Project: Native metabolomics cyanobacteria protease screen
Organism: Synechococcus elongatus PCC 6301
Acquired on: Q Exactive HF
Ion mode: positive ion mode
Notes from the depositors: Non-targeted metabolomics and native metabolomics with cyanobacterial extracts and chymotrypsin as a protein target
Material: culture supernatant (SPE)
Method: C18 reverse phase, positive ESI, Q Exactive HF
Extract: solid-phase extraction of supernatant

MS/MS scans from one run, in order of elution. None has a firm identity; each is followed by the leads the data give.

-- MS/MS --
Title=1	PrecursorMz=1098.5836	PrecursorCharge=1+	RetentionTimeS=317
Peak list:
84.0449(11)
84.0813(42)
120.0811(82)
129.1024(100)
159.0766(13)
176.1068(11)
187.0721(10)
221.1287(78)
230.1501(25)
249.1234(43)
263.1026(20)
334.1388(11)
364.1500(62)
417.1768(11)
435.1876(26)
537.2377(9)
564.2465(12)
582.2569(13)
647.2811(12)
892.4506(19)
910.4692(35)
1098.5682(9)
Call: Fragments with one fitting formula: 159.0766 C6H11N2O3+, 129.1024 C6H13N2O+, 120.0811 C8H10N+, 84.0813 C5H10N+, 84.0449 C4H6NO+. No confident formula. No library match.

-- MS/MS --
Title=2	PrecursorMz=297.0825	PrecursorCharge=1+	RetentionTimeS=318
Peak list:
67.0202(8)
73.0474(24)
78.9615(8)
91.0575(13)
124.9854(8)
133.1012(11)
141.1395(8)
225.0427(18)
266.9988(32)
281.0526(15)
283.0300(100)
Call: Likely iron adduct ion: FeC10H25O4S+.

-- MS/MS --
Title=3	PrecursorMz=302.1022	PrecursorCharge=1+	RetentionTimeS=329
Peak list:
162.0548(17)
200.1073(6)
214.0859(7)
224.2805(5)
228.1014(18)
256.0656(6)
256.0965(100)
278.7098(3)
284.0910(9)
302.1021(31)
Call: Ion C16H16NO5+, likely [M+H]+ of C16H15NO5; structure open.

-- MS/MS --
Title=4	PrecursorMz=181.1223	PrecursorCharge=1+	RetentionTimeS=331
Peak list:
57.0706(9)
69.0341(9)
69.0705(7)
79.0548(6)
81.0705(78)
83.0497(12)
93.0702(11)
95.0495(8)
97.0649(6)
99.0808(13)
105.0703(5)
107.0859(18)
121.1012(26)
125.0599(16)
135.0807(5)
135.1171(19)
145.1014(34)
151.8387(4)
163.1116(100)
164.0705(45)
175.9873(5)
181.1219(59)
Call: Ion C11H17O2+, likely [M+H]+ of C11H16O2; structure open.
Peak formulas, by exact mass: m/z 57.0706 C4H9+; m/z 69.0341 C4H5O+; m/z 69.0705 C5H9+; m/z 79.0548 C6H7+; m/z 81.0705 C6H9+; m/z 83.0497 C5H7O+; m/z 93.0702 C7H9+; m/z 95.0495 C6H7O+; m/z 97.0649 C6H9O+; m/z 99.0808 C6H11O+; m/z 105.0703 C8H9+; m/z 107.0859 C8H11+; m/z 121.1012 C9H13+; m/z 125.0599 C7H9O2+; m/z 135.0807 C9H11O+; m/z 135.1171 C10H15+; m/z 145.1014 C11H13+; m/z 163.1116 C11H15O+; m/z 181.1219 C11H17O2+ precursor
Chance of each structure for C11H16O2 [M+H]+: 18% Dihydroactinidiolide, CC1(C)CCCC2(C)OC(=O)C=C12; 5% 4-(4-methylpent-3-enyl)-2,3-dihydropyran-6-one, CC(C)=CCCC1=CC(=O)OCC1; 77% not listed

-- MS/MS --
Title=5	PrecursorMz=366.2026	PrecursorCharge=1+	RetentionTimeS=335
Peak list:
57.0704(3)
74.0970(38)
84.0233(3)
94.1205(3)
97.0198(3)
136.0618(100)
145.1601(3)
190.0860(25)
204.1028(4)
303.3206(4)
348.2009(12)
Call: Fragments with one fitting formula: 136.0618 C5H6N5+, 74.0970 C4H12N+. No confident formula. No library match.

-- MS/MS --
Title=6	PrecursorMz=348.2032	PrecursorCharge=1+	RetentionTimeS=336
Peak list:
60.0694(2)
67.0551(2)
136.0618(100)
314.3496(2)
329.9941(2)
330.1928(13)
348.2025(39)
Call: Ion C17H26N5O3+, likely [M+H]+ of C17H25N5O3; structure open.
Peak formulas, by exact mass: m/z 136.0618 C5H6N5+; m/z 330.1928 C17H24N5O2+; m/z 348.2025 C17H26N5O3+ precursor
Chance of each structure for C17H25N5O3 [M+H]+: 16% O=C(O)CCCCCCCCCCC(=O)Nc1ncnc2nc[nH]c12 (in silico); 84% not listed

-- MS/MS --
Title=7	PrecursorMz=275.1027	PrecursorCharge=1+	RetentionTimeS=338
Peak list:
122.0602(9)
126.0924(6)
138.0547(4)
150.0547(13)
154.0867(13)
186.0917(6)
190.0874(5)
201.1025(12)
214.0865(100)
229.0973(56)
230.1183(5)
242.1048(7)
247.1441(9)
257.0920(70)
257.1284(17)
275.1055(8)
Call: Ion C14H15N2O4+, likely [M+H]+ of C14H14N2O4; structure open.
Peak formulas, by exact mass: m/z 122.0602 C7H8NO+; m/z 138.0547 C7H8NO2+; m/z 150.0547 C8H8NO2+; m/z 154.0867 C8H12NO2+; m/z 186.0917 C12H12NO+; m/z 190.0874 C11H12NO2+; m/z 201.1025 C12H13N2O+; m/z 214.0865 C13H12NO2+; m/z 229.0973 C13H13N2O2+; m/z 257.0920 C14H13N2O3+; m/z 275.1055 C14H15N2O4+ precursor

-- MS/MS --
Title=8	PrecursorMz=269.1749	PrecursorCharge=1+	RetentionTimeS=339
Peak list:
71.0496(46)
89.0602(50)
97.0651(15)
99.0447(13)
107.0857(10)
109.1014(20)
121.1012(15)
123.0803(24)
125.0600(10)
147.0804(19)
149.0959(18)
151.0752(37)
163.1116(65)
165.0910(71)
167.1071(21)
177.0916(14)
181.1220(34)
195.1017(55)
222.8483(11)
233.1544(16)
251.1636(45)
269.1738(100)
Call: Mass differences fit 2 H2O to 233.1544. Fragments with one fitting formula: 167.1071 C10H15O2+, 125.0600 C7H9O2+, 123.0803 C8H11O+, 121.1012 C9H13+, 109.1014 C8H13+, 107.0857 C8H11+, 99.0447 C5H7O2+, 97.0651 C6H9O+, 89.0602 C4H9O2+, 71.0496 C4H7O+. No confident formula. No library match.

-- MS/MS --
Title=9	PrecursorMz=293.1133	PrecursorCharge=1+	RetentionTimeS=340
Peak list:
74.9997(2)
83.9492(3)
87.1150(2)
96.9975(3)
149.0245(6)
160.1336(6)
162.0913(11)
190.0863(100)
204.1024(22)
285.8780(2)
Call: Ion C14H17N2O5+, likely [M+H]+ of C14H16N2O5; structure open.
Peak formulas, by exact mass: m/z 149.0245 C8H5O3+; m/z 162.0913 C10H12NO+; m/z 190.0863 C11H12NO2+; m/z 204.1024 C12H14NO2+

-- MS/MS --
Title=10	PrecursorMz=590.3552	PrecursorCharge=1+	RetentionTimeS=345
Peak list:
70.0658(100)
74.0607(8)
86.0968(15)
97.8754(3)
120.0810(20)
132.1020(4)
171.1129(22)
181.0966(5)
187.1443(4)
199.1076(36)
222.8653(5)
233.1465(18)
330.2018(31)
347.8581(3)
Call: Ion C30H48N5O7+, likely [M+H]+ of C30H47N5O7; structure open.
Peak formulas, by exact mass: m/z 70.0658 C4H8N+; m/z 74.0607 C3H8NO+; m/z 86.0968 C5H12N+; m/z 120.0810 C8H10N+; m/z 171.1129 C8H15N2O2+; m/z 187.1443 C9H19N2O2+; m/z 199.1076 C9H15N2O3+

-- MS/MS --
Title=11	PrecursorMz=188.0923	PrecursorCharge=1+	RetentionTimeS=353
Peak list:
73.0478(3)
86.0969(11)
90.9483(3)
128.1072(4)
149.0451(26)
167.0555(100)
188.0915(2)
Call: Reads as siloxane background ion.

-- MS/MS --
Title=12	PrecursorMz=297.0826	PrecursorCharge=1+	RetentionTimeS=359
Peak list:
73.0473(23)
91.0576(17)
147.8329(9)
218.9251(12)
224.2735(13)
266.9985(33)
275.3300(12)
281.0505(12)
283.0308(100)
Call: Likely iron adduct ion: FeC10H25O4S+.

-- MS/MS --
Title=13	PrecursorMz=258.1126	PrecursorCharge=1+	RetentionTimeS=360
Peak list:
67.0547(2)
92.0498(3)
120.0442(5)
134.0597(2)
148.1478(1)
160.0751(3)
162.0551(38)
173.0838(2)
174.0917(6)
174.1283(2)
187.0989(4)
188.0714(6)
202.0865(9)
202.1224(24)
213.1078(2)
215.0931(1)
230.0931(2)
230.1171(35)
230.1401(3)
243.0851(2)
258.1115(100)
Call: Fragments with one fitting formula: 92.0498 C6H6N+, 67.0547 C5H7+. No confident formula. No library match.

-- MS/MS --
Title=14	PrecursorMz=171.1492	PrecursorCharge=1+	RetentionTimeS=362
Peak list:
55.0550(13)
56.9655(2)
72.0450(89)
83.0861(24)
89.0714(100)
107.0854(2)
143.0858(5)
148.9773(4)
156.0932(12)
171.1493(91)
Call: Ion C9H19N2O+, likely [M+H]+ of C9H18N2O; structure open.
Peak formulas, by exact mass: m/z 55.0550 C4H7+; m/z 72.0450 C3H6NO+; m/z 83.0861 C6H11+; m/z 89.0714 C3H9N2O+; m/z 171.1493 C9H19N2O+ precursor
Chance of each structure for C9H18N2O [M+H]+: 28% 3-Cyclohexyl-1,1-dimethylurea, CN(C)C(=O)NC1CCCCC1; 72% not listed

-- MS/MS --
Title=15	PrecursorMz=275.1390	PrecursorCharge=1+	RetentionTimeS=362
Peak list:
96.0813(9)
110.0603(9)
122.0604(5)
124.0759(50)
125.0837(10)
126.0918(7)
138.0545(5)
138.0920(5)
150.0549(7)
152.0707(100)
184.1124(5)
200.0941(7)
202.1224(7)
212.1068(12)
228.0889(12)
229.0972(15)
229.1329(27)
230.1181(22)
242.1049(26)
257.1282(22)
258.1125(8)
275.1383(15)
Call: Ion C15H19N2O3+, likely [M+H]+ of C15H18N2O3; structure open.
Peak formulas, by exact mass: m/z 96.0813 C6H10N+; m/z 110.0603 C6H8NO+; m/z 122.0604 C7H8NO+; m/z 124.0759 C7H10NO+; m/z 126.0918 C7H12NO+; m/z 138.0545 C7H8NO2+; m/z 138.0920 C8H12NO+; m/z 150.0549 C8H8NO2+; m/z 152.0707 C8H10NO2+; m/z 184.1124 C13H14N+; m/z 202.1224 C13H16NO+; m/z 212.1068 C14H14NO+; m/z 229.0972 C13H13N2O2+; m/z 230.1181 C14H16NO2+; m/z 242.1049 C14H14N2O2+•; m/z 257.1282 C15H17N2O2+; m/z 258.1125 C15H16NO3+; m/z 275.1383 C15H19N2O3+ precursor

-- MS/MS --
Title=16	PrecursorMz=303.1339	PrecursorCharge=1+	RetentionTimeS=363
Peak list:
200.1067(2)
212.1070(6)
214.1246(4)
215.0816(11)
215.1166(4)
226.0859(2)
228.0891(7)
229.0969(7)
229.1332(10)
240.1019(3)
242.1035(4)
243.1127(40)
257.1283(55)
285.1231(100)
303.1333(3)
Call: Ion C16H19N2O4+, likely [M+H]+ of C16H18N2O4; structure open.
Peak formulas, by exact mass: m/z 212.1070 C14H14NO+; m/z 215.0816 C12H11N2O2+; m/z 229.0969 C13H13N2O2+; m/z 229.1332 C14H17N2O+; m/z 243.1127 C14H15N2O2+; m/z 257.1283 C15H17N2O2+; m/z 303.1333 C16H19N2O4+ precursor
Chance of each structure for C16H18N2O4 [M+H]+: 23% C=CC1=C(C)C(=CC2=C(C)C(CCC(=O)O)C(=O)N2)NC1=O; 23% C=CC1=C(C)C(=O)NC1=CC1=C(C)C(CCC(=O)O)C(=O)N1; 54% not listed

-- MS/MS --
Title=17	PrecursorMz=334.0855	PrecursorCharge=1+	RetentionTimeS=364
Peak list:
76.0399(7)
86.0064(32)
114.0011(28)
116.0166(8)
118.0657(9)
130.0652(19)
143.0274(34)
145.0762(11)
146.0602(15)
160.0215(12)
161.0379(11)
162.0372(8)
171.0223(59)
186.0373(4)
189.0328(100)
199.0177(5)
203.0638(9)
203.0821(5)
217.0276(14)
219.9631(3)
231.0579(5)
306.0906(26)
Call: Ion C15H16N3O4S+, likely [M+H]+ of C15H15N3O4S; structure open. Class: Carboxylic acids and derivatives.
Peak formulas, by exact mass: m/z 76.0399 C2H6NO2+; m/z 86.0064 C3H4NS+; m/z 114.0011 C4H4NOS+; m/z 116.0166 C4H6NOS+; m/z 118.0657 C8H8N+; m/z 130.0652 C9H8N+; m/z 143.0274 C5H7N2OS+; m/z 145.0762 C9H9N2+; m/z 146.0602 C9H8NO+; m/z 160.0215 C9H6NS+; m/z 161.0379 C5H9N2O2S+; m/z 162.0372 C9H8NS+; m/z 171.0223 C6H7N2O2S+; m/z 189.0328 C6H9N2O3S+; m/z 199.0177 C7H7N2O3S+; m/z 203.0638 C11H11N2S+; m/z 203.0821 C11H11N2O2+; m/z 306.0906 C14H16N3O3S+
Chance of each structure for C15H15N3O4S [M+H]+: 15% O=C(O)CNC(=O)C1CSC(c2c[nH]c3ccccc23)C(=O)N1 (in silico); 3% O=CN1C(C(=O)NCC(=O)O)CSC1c1c[nH]c2ccccc12 (in silico); 82% not listed

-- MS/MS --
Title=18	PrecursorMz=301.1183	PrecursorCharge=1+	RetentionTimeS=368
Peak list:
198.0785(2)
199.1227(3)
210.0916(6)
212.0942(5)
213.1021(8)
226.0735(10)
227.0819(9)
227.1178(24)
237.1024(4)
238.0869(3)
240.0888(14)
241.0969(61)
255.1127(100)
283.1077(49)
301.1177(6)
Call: Ion C16H17N2O4+, likely [M+H]+ of C16H16N2O4; structure open.
Peak formulas, by exact mass: m/z 210.0916 C14H12NO+; m/z 213.1021 C13H13N2O+; m/z 227.0819 C13H11N2O2+; m/z 227.1178 C14H15N2O+; m/z 241.0969 C14H13N2O2+; m/z 255.1127 C15H15N2O2+; m/z 283.1077 C16H15N2O3+; m/z 301.1177 C16H17N2O4+ precursor
Chance of each structure for C16H16N2O4 [M+H]+: 13% C=CC1=C(C)C(=CC2=NC(=O)C(CCC(=O)O)=C2C)NC1=O; 87% not listed

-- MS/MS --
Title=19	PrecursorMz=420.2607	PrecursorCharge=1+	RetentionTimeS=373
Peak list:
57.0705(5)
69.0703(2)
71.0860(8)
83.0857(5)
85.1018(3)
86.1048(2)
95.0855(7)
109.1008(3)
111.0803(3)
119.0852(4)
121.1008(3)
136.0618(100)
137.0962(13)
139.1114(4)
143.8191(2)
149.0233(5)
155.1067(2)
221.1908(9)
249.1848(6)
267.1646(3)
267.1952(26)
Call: Fragments with one fitting formula: 149.0233 C8H5O3+, 137.0962 C9H13O+, 136.0618 C5H6N5+, 95.0855 C7H11+, 83.0857 C6H11+, 71.0860 C5H11+, 57.0705 C4H9+. Candidate ion formulas, none certain: C21H34N5O4+ (78% of fragment height). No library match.

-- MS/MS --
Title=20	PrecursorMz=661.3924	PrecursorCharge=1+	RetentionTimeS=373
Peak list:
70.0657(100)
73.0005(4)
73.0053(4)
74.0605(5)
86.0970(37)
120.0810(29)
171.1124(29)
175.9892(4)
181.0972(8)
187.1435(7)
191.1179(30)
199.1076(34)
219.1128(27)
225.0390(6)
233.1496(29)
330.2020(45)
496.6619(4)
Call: Tentative composition C33H53N6O8+.
Peak formulas, by exact mass: m/z 70.0657 C4H8N+; m/z 74.0605 C3H8NO+; m/z 86.0970 C5H12N+; m/z 120.0810 C8H10N+; m/z 171.1124 C8H15N2O2+; m/z 181.0972 C9H13N2O2+; m/z 191.1179 C11H15N2O+; m/z 199.1076 C9H15N2O3+; m/z 219.1128 C12H15N2O2+; m/z 233.1496 C10H21N2O4+; m/z 330.2020 C13H26N6O4+•

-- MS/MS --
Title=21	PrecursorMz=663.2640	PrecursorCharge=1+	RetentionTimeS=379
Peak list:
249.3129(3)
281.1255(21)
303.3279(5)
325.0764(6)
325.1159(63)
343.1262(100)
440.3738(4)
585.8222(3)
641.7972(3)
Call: Tentative composition C32H40N4NaO10+.
Peak formulas, by exact mass: m/z 281.1255 C12H17N4O4+; m/z 343.1262 C13H19N4O7+

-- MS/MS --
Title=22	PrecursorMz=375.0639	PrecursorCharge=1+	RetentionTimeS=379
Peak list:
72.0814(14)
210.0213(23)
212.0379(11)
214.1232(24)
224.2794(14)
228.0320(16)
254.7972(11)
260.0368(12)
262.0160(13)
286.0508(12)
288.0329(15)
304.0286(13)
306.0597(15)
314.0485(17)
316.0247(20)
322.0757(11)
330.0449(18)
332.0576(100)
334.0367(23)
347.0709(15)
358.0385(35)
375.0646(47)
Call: Mass differences fit NH3 to 358.0385, CO to 347.0709. Fragments with one fitting formula: 72.0814 C4H10N+. No confident formula. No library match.
